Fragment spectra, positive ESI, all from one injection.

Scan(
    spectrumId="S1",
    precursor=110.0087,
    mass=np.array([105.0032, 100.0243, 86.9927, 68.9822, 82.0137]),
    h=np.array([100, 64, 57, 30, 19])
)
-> Probably not a sample metabolite as such: magnesium adduct ion, MgC3H4NO2+.

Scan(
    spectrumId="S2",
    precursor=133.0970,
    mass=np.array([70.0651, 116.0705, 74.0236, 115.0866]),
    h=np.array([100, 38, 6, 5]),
    ion=["C4H8N+ loss of CH5NO2", "C5H10NO2+ loss of NH3", "C2H4NO2+ loss of C3H9N", "C5H11N2O+ loss of H2O"]
)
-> Likely Ornithine, NCCCC(N)C(=O)O (C5H12N2O2, [M+H]+).
Candidates for C5H12N2O2 [M+H]+, with the chance of each: Ornithine, NCCCC(N)C(=O)O 0.83 | something else 0.17

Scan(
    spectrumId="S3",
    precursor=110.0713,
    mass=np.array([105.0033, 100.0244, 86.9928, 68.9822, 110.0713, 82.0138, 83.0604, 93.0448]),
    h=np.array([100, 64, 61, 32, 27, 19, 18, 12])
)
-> Ion formula C5H8N3+; adduct and structure open. Possibly formed in the source. Some main peaks are unassigned, so the spectrum may be mixed.

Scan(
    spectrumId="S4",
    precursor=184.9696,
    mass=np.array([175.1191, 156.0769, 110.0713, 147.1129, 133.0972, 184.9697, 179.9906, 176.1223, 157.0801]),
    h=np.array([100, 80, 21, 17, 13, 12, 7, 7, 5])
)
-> Reads as inorganic or metal-containing ion. This scan alone may not settle the call.

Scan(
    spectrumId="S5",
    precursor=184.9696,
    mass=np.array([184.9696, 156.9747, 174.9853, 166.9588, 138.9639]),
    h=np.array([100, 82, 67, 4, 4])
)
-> Reads as inorganic or metal-containing ion.

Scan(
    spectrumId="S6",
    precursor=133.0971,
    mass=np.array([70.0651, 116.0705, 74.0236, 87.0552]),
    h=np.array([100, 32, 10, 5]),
    ion=["C4H8N+ loss of CH5NO2", "C5H10NO2+ loss of NH3", "C2H4NO2+ loss of C3H9N", "C3H7N2O+ loss of C2H6O"]
)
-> Likely Ornithine, NCCCC(N)C(=O)O (C5H12N2O2, [M+H]+). Likely class: Carboxylic acids and derivatives.
Candidates for C5H12N2O2 [M+H]+, with the chance of each: Ornithine, NCCCC(N)C(=O)O 0.82 | something else 0.18

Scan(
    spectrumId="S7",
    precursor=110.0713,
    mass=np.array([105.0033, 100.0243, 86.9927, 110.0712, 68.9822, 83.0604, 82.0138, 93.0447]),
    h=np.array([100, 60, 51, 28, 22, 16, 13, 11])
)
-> Ion formula C5H8N3+; adduct and structure open. Possibly formed in the source. Some main peaks are unassigned, so the spectrum may be mixed.

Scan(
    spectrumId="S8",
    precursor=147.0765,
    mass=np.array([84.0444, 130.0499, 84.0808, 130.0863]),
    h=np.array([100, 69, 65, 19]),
    ion=["C4H6NO+ loss of CH5NO2", "C5H8NO3+ loss of NH3", "", ""]
)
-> Likely Glutamine, NC(=O)CCC(N)C(=O)O (C5H10N2O3, [M+H]+).
Candidates for C5H10N2O3 [M+H]+, with the chance of each: Glutamine, NC(=O)CCC(N)C(=O)O 0.89 | something else 0.11
